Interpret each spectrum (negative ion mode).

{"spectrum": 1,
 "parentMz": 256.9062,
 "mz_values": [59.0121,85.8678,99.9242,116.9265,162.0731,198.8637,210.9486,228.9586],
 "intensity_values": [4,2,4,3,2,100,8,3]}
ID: Reads as inorganic or metal-containing ion. This scan alone may not settle the call. Estimated probability 0.78. It comes off at 165 s. Collision energy 21.5.

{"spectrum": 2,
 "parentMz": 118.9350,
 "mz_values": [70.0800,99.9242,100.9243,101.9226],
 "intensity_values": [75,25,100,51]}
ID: Reads as inorganic or metal-containing ion. Estimated probability 0.80. The spectrum may be mixed. It comes off at 165 s. Collision energy 21.5.

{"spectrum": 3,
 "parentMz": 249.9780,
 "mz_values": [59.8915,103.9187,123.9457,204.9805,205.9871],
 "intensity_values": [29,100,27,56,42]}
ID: Reads as inorganic or metal-containing ion. Estimated probability 0.65. It comes off at 166 s. Collision energy 21.5.

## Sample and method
Species: Solanum lycopersicum
Instrument: Thermo Q Exactive Plus Orbitrap
This injection: strain: Moneymaker; treatment: hypoxia (48 h waterlogging); material: roots; extract: isopropanol/chloroform/methanol lipid extraction; method: C30 reversed phase, negative mode; chromatography: Reversed phase; Thermo Accucore C30 (150 x 2.1mm,2.6um)
Dataset: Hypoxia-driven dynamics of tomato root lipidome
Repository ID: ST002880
